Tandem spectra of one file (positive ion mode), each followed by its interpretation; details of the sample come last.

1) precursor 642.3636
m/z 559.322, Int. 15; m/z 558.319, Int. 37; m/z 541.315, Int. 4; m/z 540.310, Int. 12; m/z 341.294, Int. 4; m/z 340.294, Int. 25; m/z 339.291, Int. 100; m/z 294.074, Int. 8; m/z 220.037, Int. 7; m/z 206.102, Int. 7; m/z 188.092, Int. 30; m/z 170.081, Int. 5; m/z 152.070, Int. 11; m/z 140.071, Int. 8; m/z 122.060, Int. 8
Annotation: Formula candidates: C36H52NO9+ (98% of fragment height). It comes off at 6.5 min.

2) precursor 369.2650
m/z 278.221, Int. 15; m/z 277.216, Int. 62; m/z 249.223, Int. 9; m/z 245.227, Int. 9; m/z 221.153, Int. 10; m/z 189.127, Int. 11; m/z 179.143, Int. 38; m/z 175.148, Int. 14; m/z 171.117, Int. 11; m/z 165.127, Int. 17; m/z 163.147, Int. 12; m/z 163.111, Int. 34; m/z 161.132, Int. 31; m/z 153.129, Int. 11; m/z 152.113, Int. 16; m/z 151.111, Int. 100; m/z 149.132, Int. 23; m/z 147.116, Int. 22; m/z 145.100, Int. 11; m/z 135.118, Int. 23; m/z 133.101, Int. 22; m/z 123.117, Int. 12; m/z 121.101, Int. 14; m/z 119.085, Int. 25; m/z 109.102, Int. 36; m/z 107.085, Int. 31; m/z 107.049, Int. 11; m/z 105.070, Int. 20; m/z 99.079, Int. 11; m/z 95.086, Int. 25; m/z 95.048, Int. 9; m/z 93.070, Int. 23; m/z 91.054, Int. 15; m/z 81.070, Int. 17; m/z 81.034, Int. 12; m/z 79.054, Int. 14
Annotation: Tentatively the lipid MG 18:3;O (C21H36O5, [M+H]+). (p = 0.70). It comes off at 6.4 min.
Fragment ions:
- 79.054: C6H7+
- 81.034: C5H5O+
- 81.070: C6H9+
- 91.054: C7H7+
- 93.070: C7H9+
- 95.048: C6H7O+
- 95.086: C7H11+
- 105.070: C8H9+
- 107.049: C7H7O+
- 107.085: C8H11+
- 109.102: C8H13+
- 119.085: C9H11+
- 121.101: C9H13+
- 123.117: C9H15+
- 133.101: C10H13+
- 135.118: C10H15+
- 145.100: C11H13+
- 147.116: C11H15+
- 149.132: C11H17+
- 151.111: C10H15O+
- 161.132: C12H17+
- 163.111: C11H15O+
- 163.147: C12H19+
- 165.127: C11H17O+
- 171.117: C13H15+ (C8H22O5 lost)
- 175.148: C13H19+ (C8H18O5 lost)
- 179.143: C12H19O+ (C9H18O4 lost)
- 189.127: C13H17O+ (C8H20O4 lost)
- 221.153: C14H21O2+ (C7H16O3 lost)
- 245.227: C18H29+ (C3H8O5 lost)
- 249.223: C17H29O+ (C4H8O4 lost)
- 277.216: C18H29O2+ (C3H8O3 lost)

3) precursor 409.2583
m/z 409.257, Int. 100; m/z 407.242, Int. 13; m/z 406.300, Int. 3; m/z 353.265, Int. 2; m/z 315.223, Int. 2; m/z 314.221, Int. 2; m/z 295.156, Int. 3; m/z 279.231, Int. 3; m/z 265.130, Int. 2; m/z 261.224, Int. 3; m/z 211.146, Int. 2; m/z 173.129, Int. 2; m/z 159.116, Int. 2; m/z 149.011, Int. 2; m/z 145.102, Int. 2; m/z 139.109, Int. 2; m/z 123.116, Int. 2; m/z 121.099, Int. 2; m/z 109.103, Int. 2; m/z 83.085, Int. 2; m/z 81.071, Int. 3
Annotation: By mass alone: 83.085 C6H11+, 81.071 C6H9+. It comes off at 5.5 min.

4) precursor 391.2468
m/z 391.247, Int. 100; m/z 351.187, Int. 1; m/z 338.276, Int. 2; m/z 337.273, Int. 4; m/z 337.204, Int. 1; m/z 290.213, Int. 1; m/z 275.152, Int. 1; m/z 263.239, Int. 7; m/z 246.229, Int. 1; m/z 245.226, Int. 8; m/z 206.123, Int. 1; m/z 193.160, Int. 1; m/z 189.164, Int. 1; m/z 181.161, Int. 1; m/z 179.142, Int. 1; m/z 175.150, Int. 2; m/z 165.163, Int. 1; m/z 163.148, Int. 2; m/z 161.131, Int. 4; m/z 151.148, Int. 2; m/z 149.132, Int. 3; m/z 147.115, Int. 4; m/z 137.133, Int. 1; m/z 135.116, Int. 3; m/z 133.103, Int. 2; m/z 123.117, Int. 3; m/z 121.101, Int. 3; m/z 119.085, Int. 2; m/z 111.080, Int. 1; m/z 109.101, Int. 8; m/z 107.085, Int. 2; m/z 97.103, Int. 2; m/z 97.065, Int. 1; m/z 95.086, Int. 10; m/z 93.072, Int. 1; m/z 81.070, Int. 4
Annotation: Tentatively the lipid MG 18:3;O (C21H36O5, [M+Na]+). Another ion of the same compound would help confirm this. (p = 0.68). It comes off at 6.4 min.
Fragment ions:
- 81.070: C6H9+
- 95.086: C7H11+
- 97.065: C6H9O+
- 97.103: C7H13+
- 107.085: C8H11+
- 109.101: C8H13+
- 111.080: C7H11O+
- 119.085: C9H11+
- 121.101: C9H13+
- 123.117: C9H15+
- 137.133: C10H17+
- 149.132: C11H17+
- 151.148: C11H19+
- 163.148: C12H19+
- 189.164: C14H21+
- 193.160: C13H21O+ (C8H15NaO4 lost)
- 263.239: C18H31O+ (C3H5NaO4 lost)
- 391.247: precursor

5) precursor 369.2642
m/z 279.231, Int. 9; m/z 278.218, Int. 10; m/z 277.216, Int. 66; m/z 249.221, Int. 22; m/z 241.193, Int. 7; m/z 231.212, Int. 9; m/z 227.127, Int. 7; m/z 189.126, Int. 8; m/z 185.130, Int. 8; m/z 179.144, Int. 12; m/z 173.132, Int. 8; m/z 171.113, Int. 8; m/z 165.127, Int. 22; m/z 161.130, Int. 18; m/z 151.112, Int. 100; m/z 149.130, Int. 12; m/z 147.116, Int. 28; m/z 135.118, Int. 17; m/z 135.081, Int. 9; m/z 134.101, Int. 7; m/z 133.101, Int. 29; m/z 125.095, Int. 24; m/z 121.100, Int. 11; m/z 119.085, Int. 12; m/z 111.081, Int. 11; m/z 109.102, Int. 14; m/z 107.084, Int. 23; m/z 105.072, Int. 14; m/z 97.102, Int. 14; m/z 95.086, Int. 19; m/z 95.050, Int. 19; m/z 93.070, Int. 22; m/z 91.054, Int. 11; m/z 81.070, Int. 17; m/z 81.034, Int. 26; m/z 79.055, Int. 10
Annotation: Likely the lipid MG 18:3;O (C21H36O5, [M+H]+). (p = 0.71). It comes off at 6.5 min.
Fragment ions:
- 79.055: C6H7+
- 81.034: C5H5O+
- 81.070: C6H9+
- 91.054: C7H7+
- 93.070: C7H9+
- 95.050: C6H7O+
- 95.086: C7H11+
- 97.102: C7H13+
- 107.084: C8H11+
- 109.102: C8H13+
- 111.081: C7H11O+
- 119.085: C9H11+
- 121.100: C9H13+
- 125.095: C8H13O+
- 133.101: C10H13+
- 135.081: C9H11O+
- 135.118: C10H15+
- 147.116: C11H15+
- 151.112: C10H15O+
- 165.127: C11H17O+
- 173.132: C13H17+ (C8H20O5 lost)
- 179.144: C12H19O+ (C9H18O4 lost)
- 189.126: C13H17O+ (C8H20O4 lost)
- 227.127: C12H19O4+ (C9H18O lost)
- 231.212: C17H27+ (C4H10O5 lost)
- 241.193: C18H25+ (C3H12O5 lost)
- 249.221: C17H29O+ (C4H8O4 lost)
- 277.216: C18H29O2+ (C3H8O3 lost)
- 279.231: C18H31O2+ (C3H6O3 lost)

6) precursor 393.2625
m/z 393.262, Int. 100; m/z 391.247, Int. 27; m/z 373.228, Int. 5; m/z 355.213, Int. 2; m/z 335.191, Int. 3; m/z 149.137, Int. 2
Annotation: Tentative composition C21H38NaO5+. A better scan would help confirm this. It comes off at 6.1 min.

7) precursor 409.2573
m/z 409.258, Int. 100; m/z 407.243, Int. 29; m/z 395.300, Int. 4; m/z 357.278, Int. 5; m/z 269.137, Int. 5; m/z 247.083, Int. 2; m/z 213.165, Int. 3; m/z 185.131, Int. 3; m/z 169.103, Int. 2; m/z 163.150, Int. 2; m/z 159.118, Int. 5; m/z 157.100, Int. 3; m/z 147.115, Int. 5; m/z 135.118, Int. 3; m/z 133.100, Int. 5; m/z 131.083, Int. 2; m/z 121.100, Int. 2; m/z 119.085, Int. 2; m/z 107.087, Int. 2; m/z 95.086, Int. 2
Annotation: By mass alone: 163.150 C12H19+, 135.118 C10H15+, 107.087 C8H11+, 95.086 C7H11+. Formula candidates: C21H38NaO6+ (85% of fragment height). It comes off at 5.6 min.

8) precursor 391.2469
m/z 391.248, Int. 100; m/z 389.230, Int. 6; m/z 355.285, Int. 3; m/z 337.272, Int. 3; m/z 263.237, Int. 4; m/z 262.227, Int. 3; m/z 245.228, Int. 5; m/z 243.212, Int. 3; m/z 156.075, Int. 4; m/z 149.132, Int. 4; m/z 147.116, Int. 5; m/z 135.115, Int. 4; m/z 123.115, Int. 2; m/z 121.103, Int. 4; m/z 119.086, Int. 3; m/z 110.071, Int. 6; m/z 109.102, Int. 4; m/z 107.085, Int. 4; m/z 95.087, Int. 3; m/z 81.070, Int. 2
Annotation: Tentative composition C21H36NaO5+. A better scan would help confirm this. (p = 0.75). It comes off at 6.3 min.
Fragment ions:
- 81.070: C6H9+
- 95.087: C7H11+
- 107.085: C8H11+
- 109.102: C8H13+
- 119.086: C9H11+
- 149.132: C11H17+
- 243.212: C18H27+ (C3H9NaO5 lost)
- 245.228: C18H29+ (C3H7NaO5 lost)
- 391.248: precursor

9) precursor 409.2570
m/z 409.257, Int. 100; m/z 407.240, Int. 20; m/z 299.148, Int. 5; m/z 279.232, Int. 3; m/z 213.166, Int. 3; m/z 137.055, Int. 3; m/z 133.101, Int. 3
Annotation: Tentative composition C21H38NaO6+. It comes off at 5.4 min.

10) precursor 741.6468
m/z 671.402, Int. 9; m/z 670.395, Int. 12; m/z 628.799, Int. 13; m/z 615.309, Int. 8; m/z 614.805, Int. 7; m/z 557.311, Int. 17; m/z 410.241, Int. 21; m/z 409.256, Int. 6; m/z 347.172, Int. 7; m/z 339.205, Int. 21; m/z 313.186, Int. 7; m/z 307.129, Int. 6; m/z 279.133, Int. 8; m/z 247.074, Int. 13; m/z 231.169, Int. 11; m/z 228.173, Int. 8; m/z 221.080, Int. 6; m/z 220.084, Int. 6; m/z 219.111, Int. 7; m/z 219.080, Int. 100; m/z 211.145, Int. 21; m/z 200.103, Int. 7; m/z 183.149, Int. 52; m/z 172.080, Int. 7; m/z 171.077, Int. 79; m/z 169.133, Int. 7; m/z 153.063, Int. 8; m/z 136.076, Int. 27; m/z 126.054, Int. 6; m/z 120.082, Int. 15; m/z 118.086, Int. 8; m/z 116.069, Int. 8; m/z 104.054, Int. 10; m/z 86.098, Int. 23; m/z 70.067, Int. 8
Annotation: By mass alone: 118.086 C5H12NO2+, 116.069 C5H10NO2+, 86.098 C5H12N+, 70.067 C4H8N+. Commonly read as 86.098 (leucine or isoleucine immonium), though other structures fit. It comes off at 5.4 min.

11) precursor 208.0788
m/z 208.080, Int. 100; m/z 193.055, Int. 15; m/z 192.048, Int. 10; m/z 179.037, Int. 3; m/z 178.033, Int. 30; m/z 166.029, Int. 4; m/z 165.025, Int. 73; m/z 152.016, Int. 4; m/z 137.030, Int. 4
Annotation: Ion C11H14NOS+, likely [M+H]+ of C11H13NOS; structure open. A better scan would help confirm this. (p = 0.89). It comes off at 5.1 min.
Fragment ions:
- 152.016: C7H6NOS+ (C4H8 lost)
- 178.033: C9H8NOS+ (C2H6 lost)
- 192.048: C10H10NOS+ (CH4 lost)
- 208.080: precursor

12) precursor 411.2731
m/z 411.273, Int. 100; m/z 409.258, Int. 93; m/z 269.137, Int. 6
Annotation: Formula candidates: C23H39O6+ (81% of fragment height); C21H40NaO6+ (81% of fragment height). It comes off at 5.5 min.

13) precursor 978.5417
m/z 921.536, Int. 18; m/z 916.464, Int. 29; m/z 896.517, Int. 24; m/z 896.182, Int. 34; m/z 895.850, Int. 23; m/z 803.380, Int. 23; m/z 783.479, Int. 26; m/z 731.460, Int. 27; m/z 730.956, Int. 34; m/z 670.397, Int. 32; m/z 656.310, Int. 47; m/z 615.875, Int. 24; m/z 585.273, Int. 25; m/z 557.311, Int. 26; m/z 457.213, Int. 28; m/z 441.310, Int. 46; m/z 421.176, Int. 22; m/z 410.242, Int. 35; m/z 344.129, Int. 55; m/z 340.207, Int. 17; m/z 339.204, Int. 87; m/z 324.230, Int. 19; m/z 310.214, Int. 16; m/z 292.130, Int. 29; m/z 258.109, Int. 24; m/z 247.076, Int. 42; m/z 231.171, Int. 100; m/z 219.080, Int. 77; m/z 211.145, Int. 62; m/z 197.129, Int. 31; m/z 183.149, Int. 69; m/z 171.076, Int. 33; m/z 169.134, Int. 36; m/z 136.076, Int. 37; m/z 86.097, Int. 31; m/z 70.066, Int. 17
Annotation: By mass alone: 86.097 C5H12N+, 70.066 C4H8N+. Commonly read as 86.097 (leucine or isoleucine immonium), 70.066 (proline immonium), though other structures fit. It comes off at 5.1 min.

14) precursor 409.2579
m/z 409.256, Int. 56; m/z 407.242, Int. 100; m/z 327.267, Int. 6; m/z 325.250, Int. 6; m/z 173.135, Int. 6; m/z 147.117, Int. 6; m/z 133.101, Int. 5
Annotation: By mass alone: 147.117 C11H15+. Formula candidates: C23H37O6+ (89% of fragment height); C27H37OS+ (100% of fragment height); C21H38NaO6+ (89% of fragment height). It comes off at 5.7 min.

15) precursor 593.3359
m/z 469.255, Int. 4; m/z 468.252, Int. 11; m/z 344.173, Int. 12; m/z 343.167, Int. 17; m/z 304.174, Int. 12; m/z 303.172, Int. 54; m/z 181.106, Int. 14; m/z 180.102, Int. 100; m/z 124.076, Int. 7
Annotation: [M+H]+ of C33H44N4O6; best candidate, uncertain: Urobilinogen, CCC1=C(C)C(Cc2[nH]c(Cc3[nH]c(CC4NC(=O)C(C)=C4CC)c(C)c3CCC(=O)O)c(CCC(=O)O)c2C)NC1=O. Class: Tetrapyrroles and derivatives. (p = 0.65). It comes off at 5.3 min.
Fragment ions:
- 124.076: C7H10NO+
- 180.102: C10H14NO2+
Structure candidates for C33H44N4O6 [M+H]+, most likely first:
- Urobilinogen, CCC1=C(C)C(Cc2[nH]c(Cc3[nH]c(CC4NC(=O)C(C)=C4CC)c(C)c3CCC(=O)O)c(CCC(=O)O)c2C)NC1=O, p=65%
- CCC1=C(C)C(Cc2[nH]c(Cc3[nH]c(CC4NC(=O)C(CC)=C4C)c(C)c3CCC(=O)O)c(CCC(=O)O)c2C)NC1=O, p=6%
- none of these, p=29%

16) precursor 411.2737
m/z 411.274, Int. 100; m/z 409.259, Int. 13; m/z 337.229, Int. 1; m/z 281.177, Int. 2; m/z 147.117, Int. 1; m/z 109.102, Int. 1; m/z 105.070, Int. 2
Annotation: By mass alone: 147.117 C11H15+, 109.102 C8H13+, 105.070 C8H9+. It comes off at 5.4 min.

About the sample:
Organism: Mus musculus
MS platform: impact
This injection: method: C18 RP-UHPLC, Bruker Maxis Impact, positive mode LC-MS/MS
